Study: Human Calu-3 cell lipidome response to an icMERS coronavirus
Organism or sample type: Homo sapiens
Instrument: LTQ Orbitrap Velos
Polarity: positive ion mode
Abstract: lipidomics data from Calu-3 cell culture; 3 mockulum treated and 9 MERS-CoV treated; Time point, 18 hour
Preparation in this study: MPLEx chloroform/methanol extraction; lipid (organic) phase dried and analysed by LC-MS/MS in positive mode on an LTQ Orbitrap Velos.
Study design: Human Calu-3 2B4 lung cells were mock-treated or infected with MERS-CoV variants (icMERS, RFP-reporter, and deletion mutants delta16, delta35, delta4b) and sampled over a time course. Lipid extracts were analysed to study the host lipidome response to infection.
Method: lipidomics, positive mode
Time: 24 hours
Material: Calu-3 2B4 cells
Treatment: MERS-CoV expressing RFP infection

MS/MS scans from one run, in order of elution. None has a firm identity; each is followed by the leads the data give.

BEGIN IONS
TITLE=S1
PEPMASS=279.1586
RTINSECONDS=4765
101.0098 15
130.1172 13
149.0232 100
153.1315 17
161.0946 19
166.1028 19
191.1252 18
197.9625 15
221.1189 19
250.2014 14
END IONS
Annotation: Likely formula C16H22O4 ([M+H]+, ion C16H23O4+).

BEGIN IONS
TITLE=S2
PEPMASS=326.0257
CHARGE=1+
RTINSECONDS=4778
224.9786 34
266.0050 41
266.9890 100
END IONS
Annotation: Precursor loses C2H4O2 to 266.0050. Tentative formulas, best first: C14H7F3NO5+ (score 0.33, explains 89%). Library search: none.

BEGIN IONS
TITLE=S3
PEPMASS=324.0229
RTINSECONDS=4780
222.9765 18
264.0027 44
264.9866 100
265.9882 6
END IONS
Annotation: Precursor loses C2H4O2 to 264.0027. Tentative formulas, best first: C11H12NNaO7P+ (score 0.15, explains 90%). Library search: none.

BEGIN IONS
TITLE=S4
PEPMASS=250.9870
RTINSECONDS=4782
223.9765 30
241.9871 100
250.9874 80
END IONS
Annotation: Reads as inorganic or metal-containing ion. Confidence 0.80.

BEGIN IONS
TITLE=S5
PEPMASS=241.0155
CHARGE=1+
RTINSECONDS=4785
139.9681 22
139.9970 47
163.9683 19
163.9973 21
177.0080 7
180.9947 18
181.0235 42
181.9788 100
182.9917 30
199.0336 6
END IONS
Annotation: Likely calcium adduct ion: CaC4H13N2O5S+. Confidence 0.69.

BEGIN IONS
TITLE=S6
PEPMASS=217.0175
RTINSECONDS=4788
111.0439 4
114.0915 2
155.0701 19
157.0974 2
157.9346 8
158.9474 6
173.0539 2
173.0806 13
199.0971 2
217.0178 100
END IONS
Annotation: By mass alone: 111.0439 C6H7O2+. No formula scored well. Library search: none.

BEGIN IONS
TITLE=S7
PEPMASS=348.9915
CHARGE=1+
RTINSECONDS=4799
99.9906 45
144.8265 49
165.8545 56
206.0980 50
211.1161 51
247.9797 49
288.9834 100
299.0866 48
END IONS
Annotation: Tentatively Azumolene, O=C1CN(N=Cc2ncc(-c3ccc(Br)cc3)o2)C(=O)N1 (C13H9BrN4O3, [M+H]+).

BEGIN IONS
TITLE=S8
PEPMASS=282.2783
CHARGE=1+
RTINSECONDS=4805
95.0851 9 C7H11+
97.1008 12 C7H13+
111.1166 10 C8H15+
114.0911 10 C6H12NO+
128.1067 8 C7H14NO+
135.1167 11 C10H15+
149.1322 11 C11H17+
247.2418 36 C18H31+
265.2521 34 C18H33O+
282.2787 100 precursor
END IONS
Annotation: A weak lead: FA 18:1 amide, C18H35NO, [M+H]+. Confidence 0.61.
